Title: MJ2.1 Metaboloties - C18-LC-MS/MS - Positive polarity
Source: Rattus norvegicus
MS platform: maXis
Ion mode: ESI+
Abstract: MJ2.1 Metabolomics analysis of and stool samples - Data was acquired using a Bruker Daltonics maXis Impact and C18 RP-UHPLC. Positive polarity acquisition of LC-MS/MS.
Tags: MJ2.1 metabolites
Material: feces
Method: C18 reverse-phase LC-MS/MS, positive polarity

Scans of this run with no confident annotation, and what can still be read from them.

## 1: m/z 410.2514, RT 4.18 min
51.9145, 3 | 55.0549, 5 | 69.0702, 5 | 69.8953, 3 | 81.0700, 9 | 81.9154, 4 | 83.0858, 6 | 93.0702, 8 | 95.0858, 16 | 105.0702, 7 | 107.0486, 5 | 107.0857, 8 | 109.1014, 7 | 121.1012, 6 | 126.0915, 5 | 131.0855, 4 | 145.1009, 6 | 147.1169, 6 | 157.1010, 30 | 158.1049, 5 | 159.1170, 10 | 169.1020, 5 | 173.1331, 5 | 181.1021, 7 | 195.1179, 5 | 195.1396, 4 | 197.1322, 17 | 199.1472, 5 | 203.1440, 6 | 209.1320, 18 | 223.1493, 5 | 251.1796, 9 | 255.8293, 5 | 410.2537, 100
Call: Ion formula C22H36NO6+; adduct and structure open. A better scan would help confirm this. (p = 0.90).
Annotated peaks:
  55.0549 C4H7+
  69.0702 C5H9+
  81.0700 C6H9+
  83.0858 C6H11+
  93.0702 C7H9+
  95.0858 C7H11+
  105.0702 C8H9+
  107.0486 C7H7O+
  107.0857 C8H11+
  109.1014 C8H13+
  121.1012 C9H13+
  131.0855 C10H11+
  145.1009 C11H13+
  147.1169 C11H15+
  157.1010 C12H13+
  159.1170 C12H15+
  169.1020 C13H13+
  173.1331 C13H17+
  181.1021 C14H13+
  195.1179 C15H15+
  197.1322 C15H17+
  199.1472 C15H19+
  203.1440 C14H19O+
  209.1320 C16H17+
  223.1493 C17H19+
  251.1796 C19H23+
  410.2537 precursor

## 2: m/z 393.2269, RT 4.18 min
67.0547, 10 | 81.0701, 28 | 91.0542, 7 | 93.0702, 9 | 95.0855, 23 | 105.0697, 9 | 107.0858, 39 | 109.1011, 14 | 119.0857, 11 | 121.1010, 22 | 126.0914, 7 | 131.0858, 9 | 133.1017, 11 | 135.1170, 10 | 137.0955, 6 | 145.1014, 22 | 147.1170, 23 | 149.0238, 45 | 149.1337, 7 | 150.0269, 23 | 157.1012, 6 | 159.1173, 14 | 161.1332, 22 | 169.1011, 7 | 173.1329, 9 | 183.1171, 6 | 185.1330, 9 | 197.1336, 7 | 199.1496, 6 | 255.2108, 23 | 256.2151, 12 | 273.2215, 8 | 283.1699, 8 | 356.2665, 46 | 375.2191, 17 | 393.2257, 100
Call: Best ion formula, uncertain: C22H33O6+. (p = 0.81).
Annotated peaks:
  67.0547 C5H7+
  81.0701 C6H9+
  91.0542 C7H7+
  93.0702 C7H9+
  95.0855 C7H11+
  105.0697 C8H9+
  107.0858 C8H11+
  109.1011 C8H13+
  119.0857 C9H11+
  121.1010 C9H13+
  131.0858 C10H11+
  133.1017 C10H13+
  135.1170 C10H15+
  137.0955 C9H13O+
  145.1014 C11H13+
  147.1170 C11H15+
  149.0238 C8H5O3+
  157.1012 C12H13+
  159.1173 C12H15+
  161.1332 C12H17+
  169.1011 C13H13+
  173.1329 C13H17+
  183.1171 C14H15+
  185.1330 C14H17+
  197.1336 C15H17+
  255.2108 C19H27+
  273.2215 C19H29O+
  283.1699 C19H23O2+
  393.2257 precursor

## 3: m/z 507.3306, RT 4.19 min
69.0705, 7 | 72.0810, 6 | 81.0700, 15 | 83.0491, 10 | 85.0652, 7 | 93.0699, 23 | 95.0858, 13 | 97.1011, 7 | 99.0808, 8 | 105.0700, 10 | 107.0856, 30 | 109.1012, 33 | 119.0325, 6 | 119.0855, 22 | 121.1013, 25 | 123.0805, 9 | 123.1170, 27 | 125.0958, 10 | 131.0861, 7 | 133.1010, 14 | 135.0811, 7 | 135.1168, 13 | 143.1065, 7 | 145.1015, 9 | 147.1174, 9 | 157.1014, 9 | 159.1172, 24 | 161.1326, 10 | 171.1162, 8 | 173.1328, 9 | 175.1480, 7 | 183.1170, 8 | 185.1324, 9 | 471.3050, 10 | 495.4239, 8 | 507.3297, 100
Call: Best ion formula, uncertain: C27H48NaO7+. This ion alone may not settle the call. (p = 0.55).
Annotated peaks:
  69.0705 C5H9+
  81.0700 C6H9+
  83.0491 C5H7O+
  85.0652 C5H9O+
  93.0699 C7H9+
  95.0858 C7H11+
  97.1011 C7H13+
  99.0808 C6H11O+
  105.0700 C8H9+
  107.0856 C8H11+
  109.1012 C8H13+
  119.0855 C9H11+
  121.1013 C9H13+
  123.0805 C8H11O+
  123.1170 C9H15+
  125.0958 C8H13O+
  131.0861 C10H11+
  133.1010 C10H13+
  135.0811 C9H11O+
  135.1168 C10H15+
  143.1065 C8H15O2+
  145.1015 C11H13+
  147.1174 C11H15+
  157.1014 C12H13+
  159.1172 C12H15+
  161.1326 C12H17+
  171.1162 C13H15+
  173.1328 C13H17+
  175.1480 C13H19+
  183.1170 C14H15+
  185.1324 C14H17+
  507.3297 precursor
